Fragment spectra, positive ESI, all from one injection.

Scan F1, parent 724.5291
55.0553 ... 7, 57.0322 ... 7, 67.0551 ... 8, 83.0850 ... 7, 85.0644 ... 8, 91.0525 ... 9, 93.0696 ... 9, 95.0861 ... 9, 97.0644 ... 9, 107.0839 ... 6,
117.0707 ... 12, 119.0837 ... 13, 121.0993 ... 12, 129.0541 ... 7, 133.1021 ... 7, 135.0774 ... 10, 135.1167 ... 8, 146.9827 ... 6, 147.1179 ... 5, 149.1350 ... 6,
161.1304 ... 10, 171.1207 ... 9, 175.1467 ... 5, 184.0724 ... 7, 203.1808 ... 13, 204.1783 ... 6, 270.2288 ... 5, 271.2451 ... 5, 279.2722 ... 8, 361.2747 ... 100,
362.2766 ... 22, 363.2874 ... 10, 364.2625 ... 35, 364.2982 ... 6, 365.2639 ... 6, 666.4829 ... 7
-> Ion C41H75NO7P+, likely [M+H]+ of C41H74NO7P; structure open. Class: Glycerophospholipids. (p = 0.85). Elutes at 21.4 min.
Annotated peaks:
  666.4829 = C38H69NO6P+
  363.2874 = C23H39O3+
  361.2747 = C23H37O3+
  184.0724 = C5H15NO4P+
  135.1167 = C10H15+
  129.0541 = C6H9O3+
  97.0644 = C6H9O+
  95.0861 = C7H11+
  93.0696 = C7H9+
  85.0644 = C5H9O+
  83.0850 = C6H11+

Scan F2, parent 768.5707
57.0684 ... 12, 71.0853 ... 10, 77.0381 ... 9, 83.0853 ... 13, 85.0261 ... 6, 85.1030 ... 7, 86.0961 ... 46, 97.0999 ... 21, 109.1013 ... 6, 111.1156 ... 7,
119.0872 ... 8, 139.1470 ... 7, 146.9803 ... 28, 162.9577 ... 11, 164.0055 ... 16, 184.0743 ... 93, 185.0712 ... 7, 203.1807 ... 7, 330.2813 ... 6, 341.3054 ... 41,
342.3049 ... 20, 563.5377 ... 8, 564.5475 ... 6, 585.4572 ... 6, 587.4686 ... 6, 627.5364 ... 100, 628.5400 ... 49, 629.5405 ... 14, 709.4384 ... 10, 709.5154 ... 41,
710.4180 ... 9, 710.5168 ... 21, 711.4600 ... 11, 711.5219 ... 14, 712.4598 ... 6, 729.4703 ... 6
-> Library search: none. No confident formula. Fragments with one fitting formula: 139.1470 C10H19+, 109.1013 C8H13+, 86.0961 C5H12N+, 83.0853 C6H11+, 77.0381 C6H5+, 71.0853 C5H11+. Elutes at 16.4 min.

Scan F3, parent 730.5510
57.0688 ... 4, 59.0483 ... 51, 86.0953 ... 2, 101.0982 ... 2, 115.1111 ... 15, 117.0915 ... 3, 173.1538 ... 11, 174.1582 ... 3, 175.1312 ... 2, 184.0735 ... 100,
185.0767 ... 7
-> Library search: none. No confident formula. Fragments with one fitting formula: 173.1538 C10H21O2+, 59.0483 C3H7O+. Elutes at 16.5 min.

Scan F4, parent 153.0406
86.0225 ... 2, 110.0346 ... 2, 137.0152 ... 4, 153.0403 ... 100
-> Tentative composition C5H5N4O2+. (p = 0.51). Elutes at 6.0 min.
Annotated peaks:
  153.0403 = precursor
  110.0346 = C4H4N3O+

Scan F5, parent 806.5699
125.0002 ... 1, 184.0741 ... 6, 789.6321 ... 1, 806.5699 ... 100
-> Composition C46H81NO8P+; not identified further. Elutes at 16.3 min.

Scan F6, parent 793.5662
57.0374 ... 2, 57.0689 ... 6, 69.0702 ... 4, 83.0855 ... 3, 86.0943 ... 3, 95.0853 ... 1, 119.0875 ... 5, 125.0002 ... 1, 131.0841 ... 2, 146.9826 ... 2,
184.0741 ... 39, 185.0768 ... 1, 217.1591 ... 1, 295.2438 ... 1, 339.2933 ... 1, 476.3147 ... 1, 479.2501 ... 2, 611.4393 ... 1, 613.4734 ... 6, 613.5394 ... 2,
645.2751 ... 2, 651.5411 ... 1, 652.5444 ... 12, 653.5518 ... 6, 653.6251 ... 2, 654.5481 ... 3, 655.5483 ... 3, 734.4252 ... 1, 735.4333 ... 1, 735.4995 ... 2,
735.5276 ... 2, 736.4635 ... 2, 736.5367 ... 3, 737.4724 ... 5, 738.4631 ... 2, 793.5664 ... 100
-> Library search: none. No confident formula. Losses from the precursor: C2H8NO4P to 652.5444. Fragments with one fitting formula: 83.0855 C6H11+, 69.0702 C5H9+, 57.0689 C4H9+. Elutes at 17.1 min.

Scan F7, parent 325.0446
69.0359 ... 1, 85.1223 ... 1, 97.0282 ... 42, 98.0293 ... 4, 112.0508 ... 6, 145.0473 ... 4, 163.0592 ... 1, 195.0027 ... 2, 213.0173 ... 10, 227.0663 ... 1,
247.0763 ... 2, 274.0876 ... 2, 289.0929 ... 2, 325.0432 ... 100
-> [M+H]+ of C9H13N2O9P; a weak lead is Uridine monophosphate, O=c1nc(O)ccn1C1OC(COP(=O)(O)O)C(O)C1O or something close to it. (p = 0.62). Elutes at 1.5 min.
Annotated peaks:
  325.0432 = precursor
  213.0173 = C8H8NO4P+•
  97.0282 = C5H5O2+
Possible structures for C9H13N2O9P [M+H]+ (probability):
  15% Uridine monophosphate, O=c1nc(O)ccn1C1OC(COP(=O)(O)O)C(O)C1O
  7% Uridine 2'-phosphate, O=c1ccn(C2OC(CO)C(O)C2OP(=O)(O)O)c(=O)[nH]1
  3% O=c1cc[nH]c(=O)n1C1OC(CO)C(O)C1OP(=O)(O)O
  75% not listed

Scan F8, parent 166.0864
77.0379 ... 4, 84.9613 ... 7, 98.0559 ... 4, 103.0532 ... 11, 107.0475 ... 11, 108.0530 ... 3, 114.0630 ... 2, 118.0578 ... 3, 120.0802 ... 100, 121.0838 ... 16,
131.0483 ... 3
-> Likely Phenylalanine, NC(Cc1ccccc1)C(=O)O (C9H11NO2, [M+H]+). Class: Carboxylic acids and derivatives. A better scan would help confirm this. (p = 0.87). Elutes at 5.6 min.
Annotated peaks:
  120.0802 = C8H10N+ phenylalanine immonium
  103.0532 = C8H7+
  77.0379 = C6H5+ phenyl
Possible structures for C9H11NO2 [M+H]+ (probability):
  87% Phenylalanine, NC(Cc1ccccc1)C(=O)O
  13% not listed

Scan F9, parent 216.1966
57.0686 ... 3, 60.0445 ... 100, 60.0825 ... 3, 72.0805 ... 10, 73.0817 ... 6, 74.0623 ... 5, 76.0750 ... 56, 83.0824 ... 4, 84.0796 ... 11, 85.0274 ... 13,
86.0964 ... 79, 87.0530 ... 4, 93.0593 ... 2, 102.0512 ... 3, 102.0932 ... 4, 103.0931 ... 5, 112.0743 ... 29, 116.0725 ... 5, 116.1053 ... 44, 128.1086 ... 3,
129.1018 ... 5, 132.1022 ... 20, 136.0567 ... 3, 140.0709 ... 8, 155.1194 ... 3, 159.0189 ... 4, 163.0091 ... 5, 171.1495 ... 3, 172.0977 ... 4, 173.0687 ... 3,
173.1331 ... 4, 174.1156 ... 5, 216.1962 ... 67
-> Ion C12H26NO2+, likely [M+H]+ of C12H25NO2; structure open. A better scan would help confirm this. (p = 0.72). Elutes at 6.0 min.
Annotated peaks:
  216.1962 = precursor
  132.1022 = C6H14NO2+
  86.0964 = C5H12N+
  85.0274 = C4H5O2+
  76.0750 = C3H10NO+
  72.0805 = C4H10N+
  60.0445 = C2H6NO+

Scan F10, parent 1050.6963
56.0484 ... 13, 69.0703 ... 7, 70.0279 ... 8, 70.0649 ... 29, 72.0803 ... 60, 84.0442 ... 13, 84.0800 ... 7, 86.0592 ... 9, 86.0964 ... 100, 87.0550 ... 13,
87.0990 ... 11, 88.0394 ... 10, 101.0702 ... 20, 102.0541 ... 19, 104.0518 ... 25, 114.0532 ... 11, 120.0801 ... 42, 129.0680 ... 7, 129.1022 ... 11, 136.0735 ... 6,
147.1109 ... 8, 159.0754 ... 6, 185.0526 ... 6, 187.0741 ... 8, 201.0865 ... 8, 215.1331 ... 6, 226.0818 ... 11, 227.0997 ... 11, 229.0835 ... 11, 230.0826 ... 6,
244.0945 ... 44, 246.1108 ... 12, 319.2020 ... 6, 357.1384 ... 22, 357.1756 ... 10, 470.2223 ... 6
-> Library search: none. No confident formula. Fragments with one fitting formula: 159.0754 C6H11N2O3+, 129.1022 C6H13N2O+, 120.0801 C8H10N+, 102.0541 C4H8NO2+, 101.0702 C4H9N2O+, 88.0394 C3H6NO2+, 87.0550 C3H7N2O+, 86.0964 C5H12N+, 86.0592 C4H8NO+, 84.0800 C5H10N+, 84.0442 C4H6NO+, 72.0803 C4H10N+, 70.0649 C4H8N+, 70.0279 C3H4NO+, 69.0703 C5H9+. Commonly read as 120.0801 (phenylalanine immonium), 86.0964 (leucine or isoleucine immonium), 70.0649 (proline immonium), though other structures fit. Elutes at 13.0 min.

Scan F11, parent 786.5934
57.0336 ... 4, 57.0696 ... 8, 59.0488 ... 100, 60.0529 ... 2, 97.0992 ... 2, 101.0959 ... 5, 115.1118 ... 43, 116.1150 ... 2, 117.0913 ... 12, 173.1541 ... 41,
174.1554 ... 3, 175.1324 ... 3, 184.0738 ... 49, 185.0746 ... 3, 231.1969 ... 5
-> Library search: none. No confident formula. Fragments with one fitting formula: 173.1541 C10H21O2+, 117.0913 C6H13O2+, 115.1118 C7H15O+, 59.0488 C3H7O+, 57.0696 C4H9+. Elutes at 17.0 min.

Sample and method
Source: Homo sapiens
Acquired on: 6545 Q-TOF LC/MS
Material: lung cancer cell lysate
Strain: A549
Title: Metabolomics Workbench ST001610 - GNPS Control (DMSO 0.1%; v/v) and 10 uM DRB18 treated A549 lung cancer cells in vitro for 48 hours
